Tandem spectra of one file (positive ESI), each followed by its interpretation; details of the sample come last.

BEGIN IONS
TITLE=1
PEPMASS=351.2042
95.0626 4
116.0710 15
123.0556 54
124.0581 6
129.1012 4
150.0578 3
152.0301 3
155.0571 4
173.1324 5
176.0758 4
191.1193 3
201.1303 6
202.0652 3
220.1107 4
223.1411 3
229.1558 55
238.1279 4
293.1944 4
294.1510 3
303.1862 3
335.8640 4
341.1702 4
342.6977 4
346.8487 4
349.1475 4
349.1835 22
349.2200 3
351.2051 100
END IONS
Ion C17H27N4O4+, likely [M+H]+ of C17H26N4O4; structure open. Class: Carboxylic acids and derivatives. A better scan would help confirm this. Eluted at 2.3 min.
Fragment ions: 116.0710 C5H10NO2+; 123.0556 C6H7N2O+; 129.1012 C6H13N2O+; 155.0571 C5H7N4O2+; 173.1324 C13H17+; 191.1193 C11H15N2O+; 201.1303 C14H17O+; 223.1411 C7H19N4O4+; 229.1558 C11H21N2O3+; 351.2051 C17H27N4O4+ precursor

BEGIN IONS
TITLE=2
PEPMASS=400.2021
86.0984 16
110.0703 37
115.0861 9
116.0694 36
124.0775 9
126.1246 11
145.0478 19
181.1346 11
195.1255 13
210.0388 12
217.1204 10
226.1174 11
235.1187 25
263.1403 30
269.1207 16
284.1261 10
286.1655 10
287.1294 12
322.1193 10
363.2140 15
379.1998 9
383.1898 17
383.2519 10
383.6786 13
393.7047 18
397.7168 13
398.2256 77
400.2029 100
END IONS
Best ion formula, uncertain: C20H26N5O4+. A better scan would help confirm this. Eluted at 2.3 min.
Fragment ions: 86.0984 C5H12N+; 110.0703 C5H8N3+; 115.0861 C5H11N2O+; 124.0775 C7H10NO+; 181.1346 C10H17N2O+; 195.1255 C9H15N4O+; 217.1204 C9H17N2O4+; 226.1174 C10H16N3O3+; 235.1187 C11H15N4O2+; 263.1403 C14H19N2O3+; 269.1207 C17H17O3+; 284.1261 C17H18NO3+; 286.1655 C15H20N5O+; 322.1193 C18H16N3O3+; 400.2029 C20H26N5O4+ precursor
Chance of each structure for C20H25N5O4 [M+H]+: NC(Cc1cnc[nH]1)C(=O)N1CCCC1C(=O)NC(Cc1ccccc1)C(=O)O: 0.14; not listed: 0.86

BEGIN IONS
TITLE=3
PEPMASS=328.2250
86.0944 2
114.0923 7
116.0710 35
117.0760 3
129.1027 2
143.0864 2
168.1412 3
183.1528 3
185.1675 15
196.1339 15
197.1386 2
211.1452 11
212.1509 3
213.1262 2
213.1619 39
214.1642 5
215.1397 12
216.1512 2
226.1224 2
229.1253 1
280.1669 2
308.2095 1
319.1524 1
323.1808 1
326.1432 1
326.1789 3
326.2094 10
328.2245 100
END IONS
Tentatively Ile-Val-Pro, CCC(C)C(N)C(=O)NC(C(=O)N1CCCC1C(=O)O)C(C)C or a related isomer (C16H29N3O4, [M+H]+). Eluted at 2.3 min.
Fragment ions: 114.0923 C6H12NO+; 116.0710 C5H10NO2+; 143.0864 C11H11+; 185.1675 C10H21N2O+; 196.1339 C11H18NO2+; 211.1452 C11H19N2O2+; 213.1619 C11H21N2O2+; 215.1397 C10H19N2O3+; 216.1512 C13H18N3+; 280.1669 C14H22N3O3+; 328.2245 C16H30N3O4+ precursor
Chance of each structure for C16H29N3O4 [M+H]+: Leu-Val-Pro, CC(C)CC(N)C(=O)NC(C(=O)N1CCCC1C(=O)O)C(C)C: 0.06; Ile-Val-Pro, CCC(C)C(N)C(=O)NC(C(=O)N1CCCC1C(=O)O)C(C)C: 0.06; not listed: 0.88

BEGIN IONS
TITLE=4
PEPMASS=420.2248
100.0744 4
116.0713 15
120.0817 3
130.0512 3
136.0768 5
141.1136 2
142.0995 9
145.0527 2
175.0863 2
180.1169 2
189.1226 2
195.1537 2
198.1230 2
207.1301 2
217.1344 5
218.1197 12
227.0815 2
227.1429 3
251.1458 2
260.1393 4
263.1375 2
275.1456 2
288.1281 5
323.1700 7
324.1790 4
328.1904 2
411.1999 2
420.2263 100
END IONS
Ion C20H30N5O5+, likely [M+H]+ of C20H29N5O5; structure open. A better scan would help confirm this. Eluted at 2.3 min.
Fragment ions: 116.0713 C5H10NO2+; 120.0817 C8H10N+; 130.0512 C5H8NO3+; 136.0768 C8H10NO+; 141.1136 C6H13N4+; 175.0863 C10H11N2O+; 198.1230 C9H16N3O2+; 217.1344 C13H17N2O+; 218.1197 C13H16NO2+; 227.0815 C13H11N2O2+; 227.1429 C16H19O+; 260.1393 C14H18N3O2+; 288.1281 C17H14N5+; 323.1700 C15H23N4O4+; 324.1790 C17H26NO5+; 420.2263 C20H30N5O5+ precursor
Chance of each structure for C20H29N5O5 [M+H]+: NC(N)=NCCCCC(=O)NC(Cc1ccc(O)cc1)C(=O)N1CCCC1C(=O)O (in silico): 0.16; not listed: 0.84

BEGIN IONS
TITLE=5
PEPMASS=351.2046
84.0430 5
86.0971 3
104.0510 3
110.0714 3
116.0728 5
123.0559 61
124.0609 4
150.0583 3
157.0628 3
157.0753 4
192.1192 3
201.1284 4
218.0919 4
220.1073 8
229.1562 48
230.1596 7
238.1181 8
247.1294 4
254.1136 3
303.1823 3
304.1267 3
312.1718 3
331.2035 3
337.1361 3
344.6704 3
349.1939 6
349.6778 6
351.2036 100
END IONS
Ion C17H27N4O4+, likely [M+H]+ of C17H26N4O4; structure open. Class: Carboxylic acids and derivatives. Eluted at 2.3 min.
Fragment ions: 86.0971 C5H12N+; 104.0510 C7H6N+; 110.0714 C5H8N3+; 116.0728 C5H10NO2+; 123.0559 C6H7N2O+; 157.0628 C6H9N2O3+; 157.0753 C10H9N2+; 201.1284 C14H17O+; 218.0919 C11H12N3O2+; 220.1073 C11H14N3O2+; 229.1562 C11H21N2O3+; 238.1181 C11H16N3O3+; 254.1136 C11H16N3O4+; 303.1823 C16H23N4O2+; 351.2036 C17H27N4O4+ precursor

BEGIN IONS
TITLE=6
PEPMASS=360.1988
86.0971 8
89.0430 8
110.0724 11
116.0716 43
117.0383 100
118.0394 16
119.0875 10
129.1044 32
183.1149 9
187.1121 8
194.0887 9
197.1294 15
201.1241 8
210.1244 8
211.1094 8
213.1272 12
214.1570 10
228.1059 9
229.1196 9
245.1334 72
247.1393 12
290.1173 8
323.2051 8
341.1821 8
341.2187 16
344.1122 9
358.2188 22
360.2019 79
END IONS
Fragments with one fitting formula: 129.1044 C6H13N2O+, 116.0716 C5H10NO2+, 86.0971 C5H12N+. No formula scored well. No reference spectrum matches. Eluted at 2.3 min.

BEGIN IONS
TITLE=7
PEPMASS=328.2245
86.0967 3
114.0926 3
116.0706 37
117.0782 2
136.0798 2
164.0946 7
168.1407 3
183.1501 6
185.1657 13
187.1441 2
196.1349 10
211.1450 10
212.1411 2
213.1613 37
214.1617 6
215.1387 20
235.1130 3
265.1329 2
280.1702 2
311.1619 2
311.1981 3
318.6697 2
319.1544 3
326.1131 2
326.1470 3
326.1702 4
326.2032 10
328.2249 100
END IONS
Tentatively Ile-Val-Pro, CCC(C)C(N)C(=O)NC(C(=O)N1CCCC1C(=O)O)C(C)C or a related isomer (C16H29N3O4, [M+H]+). Eluted at 2.3 min.
Fragment ions: 86.0967 C5H12N+; 114.0926 C6H12NO+; 116.0706 C5H10NO2+; 168.1407 C10H18NO+; 183.1501 C10H19N2O+; 185.1657 C10H21N2O+; 187.1441 C9H19N2O2+; 196.1349 C11H18NO2+; 211.1450 C11H19N2O2+; 212.1411 C10H18N3O2+; 213.1613 C11H21N2O2+; 215.1387 C10H19N2O3+; 311.1981 C16H27N2O4+; 328.2249 C16H30N3O4+ precursor
Chance of each structure for C16H29N3O4 [M+H]+: Leu-Val-Pro, CC(C)CC(N)C(=O)NC(C(=O)N1CCCC1C(=O)O)C(C)C: 0.06; Ile-Val-Pro, CCC(C)C(N)C(=O)NC(C(=O)N1CCCC1C(=O)O)C(C)C: 0.06; not listed: 0.88

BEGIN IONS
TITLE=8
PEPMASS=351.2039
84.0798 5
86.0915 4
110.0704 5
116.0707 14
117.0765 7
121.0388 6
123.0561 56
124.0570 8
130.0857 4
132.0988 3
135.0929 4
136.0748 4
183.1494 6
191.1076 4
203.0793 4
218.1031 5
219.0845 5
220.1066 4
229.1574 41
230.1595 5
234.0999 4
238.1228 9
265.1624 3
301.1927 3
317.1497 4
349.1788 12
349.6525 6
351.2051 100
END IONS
Ion C17H27N4O4+, likely [M+H]+ of C17H26N4O4; structure open. Class: Carboxylic acids and derivatives. A better scan would help confirm this. Eluted at 2.3 min.
Fragment ions: 84.0798 C5H10N+; 110.0704 C5H8N3+; 116.0707 C5H10NO2+; 121.0388 C6H5N2O+; 123.0561 C6H7N2O+; 130.0857 C6H12NO2+; 135.0929 C8H11N2+; 183.1494 C10H19N2O+; 191.1076 C12H15O2+; 203.0793 C6H11N4O4+; 220.1066 C11H14N3O2+; 238.1228 C16H16NO+; 351.2051 C17H27N4O4+ precursor

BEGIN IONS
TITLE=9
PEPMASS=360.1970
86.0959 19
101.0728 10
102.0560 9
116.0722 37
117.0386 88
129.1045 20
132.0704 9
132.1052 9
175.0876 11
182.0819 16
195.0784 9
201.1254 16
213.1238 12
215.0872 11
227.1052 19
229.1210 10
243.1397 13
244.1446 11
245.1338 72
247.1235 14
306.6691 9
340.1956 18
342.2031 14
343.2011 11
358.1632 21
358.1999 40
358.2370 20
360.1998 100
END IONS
Fragments with one fitting formula: 116.0722 C5H10NO2+, 102.0560 C4H8NO2+, 101.0728 C4H9N2O+, 86.0959 C5H12N+. Possible markers: 86.0959 (leucine or isoleucine immonium). No formula scored well. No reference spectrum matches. Eluted at 2.3 min.

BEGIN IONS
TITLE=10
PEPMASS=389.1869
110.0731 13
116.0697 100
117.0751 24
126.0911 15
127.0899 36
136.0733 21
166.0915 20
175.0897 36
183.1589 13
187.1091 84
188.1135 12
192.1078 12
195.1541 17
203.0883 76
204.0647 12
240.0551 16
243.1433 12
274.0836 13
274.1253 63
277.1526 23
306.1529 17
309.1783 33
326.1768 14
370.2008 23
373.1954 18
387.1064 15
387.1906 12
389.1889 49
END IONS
Best ion formula, uncertain: C16H29N4O5S+. Eluted at 2.3 min.
Fragment ions: 126.0911 C7H12NO+; 136.0733 C3H10N3O3+; 166.0915 C6H16NO2S+; 175.0897 C7H15N2OS+; 187.1091 C8H15N2O3+; 192.1078 C8H18NO2S+; 243.1433 C13H23O2S+; 274.0836 C10H16N3O4S+; 277.1526 C10H21N4O5+; 309.1783 C15H25N4OS+; 389.1889 C16H29N4O5S+ precursor
Chance of each structure for C16H28N4O5S [M+H]+: CSCCC(NC(=O)C(C)N)C(=O)NC(C)C(=O)N1CCCC1C(=O)O (in silico): 0.08; CC(NC(=O)C(NC(=O)C(N)CS)C(C)C)C(=O)N1CCCC1C(=O)O (in silico): 0.03; not listed: 0.89

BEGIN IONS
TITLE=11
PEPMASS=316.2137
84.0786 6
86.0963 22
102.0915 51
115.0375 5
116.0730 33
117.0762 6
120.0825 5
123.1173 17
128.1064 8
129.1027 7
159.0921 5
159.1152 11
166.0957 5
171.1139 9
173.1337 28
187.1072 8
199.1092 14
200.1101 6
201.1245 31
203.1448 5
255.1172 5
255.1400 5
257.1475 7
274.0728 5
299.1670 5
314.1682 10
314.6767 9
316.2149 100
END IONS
Best ion formula, uncertain: C16H30NO5+. A better scan would help confirm this. Eluted at 2.3 min.

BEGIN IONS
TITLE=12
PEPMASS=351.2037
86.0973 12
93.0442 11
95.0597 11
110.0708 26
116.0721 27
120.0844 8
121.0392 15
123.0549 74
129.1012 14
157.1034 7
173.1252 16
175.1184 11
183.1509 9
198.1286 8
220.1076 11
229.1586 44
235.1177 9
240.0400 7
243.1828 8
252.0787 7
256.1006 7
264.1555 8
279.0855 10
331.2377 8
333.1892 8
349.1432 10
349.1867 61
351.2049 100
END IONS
Ion C17H27N4O4+, likely [M+H]+ of C17H26N4O4; structure open. A better scan would help confirm this. Eluted at 2.3 min.
Fragment ions: 86.0973 C5H12N+; 93.0442 C5H5N2+; 95.0597 C5H7N2+; 110.0708 C5H8N3+; 116.0721 C5H10NO2+; 121.0392 C6H5N2O+; 123.0549 C6H7N2O+; 129.1012 C6H13N2O+; 157.1034 C12H13+; 175.1184 C6H15N4O2+; 183.1509 C10H19N2O+; 198.1286 C14H16N+; 220.1076 C11H14N3O2+; 235.1177 C11H15N4O2+; 243.1828 C11H23N4O2+; 351.2049 C17H27N4O4+ precursor

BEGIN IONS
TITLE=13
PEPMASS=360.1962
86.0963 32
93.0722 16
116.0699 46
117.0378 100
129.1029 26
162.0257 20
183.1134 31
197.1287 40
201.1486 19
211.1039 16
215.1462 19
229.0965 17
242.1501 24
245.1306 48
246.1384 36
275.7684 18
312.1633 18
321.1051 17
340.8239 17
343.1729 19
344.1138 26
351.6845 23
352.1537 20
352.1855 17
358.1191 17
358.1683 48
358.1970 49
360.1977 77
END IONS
Fragments with one fitting formula: 116.0699 C5H10NO2+, 86.0963 C5H12N+. Possible markers: 86.0963 (leucine or isoleucine immonium). No formula scored well. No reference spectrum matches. Eluted at 2.3 min.

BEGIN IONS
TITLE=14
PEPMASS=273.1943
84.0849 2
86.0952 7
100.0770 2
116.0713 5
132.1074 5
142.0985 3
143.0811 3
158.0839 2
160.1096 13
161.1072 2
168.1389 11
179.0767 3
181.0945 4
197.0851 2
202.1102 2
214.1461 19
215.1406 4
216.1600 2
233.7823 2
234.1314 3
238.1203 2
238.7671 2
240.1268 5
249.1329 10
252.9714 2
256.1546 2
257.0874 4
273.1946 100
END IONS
Ion C12H25N4O3+, likely [M+H]+ of C12H24N4O3; structure open. Class: Carboxylic acids and derivatives. A better scan would help confirm this. Eluted at 2.3 min.
Fragment ions: 86.0952 C5H12N+; 100.0770 C5H10NO+; 116.0713 C5H10NO2+; 142.0985 C6H12N3O+; 143.0811 C6H11N2O2+; 160.1096 C6H14N3O2+; 161.1072 C10H13N2+; 168.1389 C10H18NO+; 214.1461 C11H20NO3+; 215.1406 C10H19N2O3+; 216.1600 C11H22NO3+; 273.1946 C12H25N4O3+ precursor
Chance of each structure for C12H24N4O3 [M+H]+: CCC(C)C(NC(=O)CCCCNC(=N)N)C(=O)O (in silico): 0.11; CC(C)CC(NC(=O)CCCCNC(=N)N)C(=O)O (in silico): 0.07; not listed: 0.82

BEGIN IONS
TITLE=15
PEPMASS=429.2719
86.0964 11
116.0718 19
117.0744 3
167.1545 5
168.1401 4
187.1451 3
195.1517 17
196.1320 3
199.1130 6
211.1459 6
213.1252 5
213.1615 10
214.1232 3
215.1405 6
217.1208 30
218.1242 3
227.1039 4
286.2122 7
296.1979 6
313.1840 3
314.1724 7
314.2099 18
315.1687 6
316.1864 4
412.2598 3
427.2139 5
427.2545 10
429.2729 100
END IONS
Ion C20H37N4O6+, likely [M+H]+ of C20H36N4O6; structure open. Eluted at 2.3 min.
Fragment ions: 86.0964 C5H12N+; 116.0718 C5H10NO2+; 167.1545 C10H19N2+; 168.1401 C10H18NO+; 187.1451 C9H19N2O2+; 195.1517 C11H19N2O+; 199.1130 C14H15O+; 211.1459 C11H19N2O2+; 213.1252 C10H17N2O3+; 213.1615 C11H21N2O2+; 214.1232 C14H16NO+; 215.1405 C10H19N2O3+; 227.1039 C10H15N2O4+; 286.2122 C14H28N3O3+; 296.1979 C15H26N3O3+; 314.1724 C14H24N3O5+; 314.2099 C15H28N3O4+; 316.1864 C14H26N3O5+; 429.2729 C20H37N4O6+ precursor

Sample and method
Sample origin: Mus musculus
Acquired on: maXis
Antibiotics: none
Method: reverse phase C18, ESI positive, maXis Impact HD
Extract: ethanol-water (9:1)
Strain: C57Bl/6
Time: 11 months
Treatment: high-fat diet
Material: feces
Health: NASH, obese, no IgM
Dataset: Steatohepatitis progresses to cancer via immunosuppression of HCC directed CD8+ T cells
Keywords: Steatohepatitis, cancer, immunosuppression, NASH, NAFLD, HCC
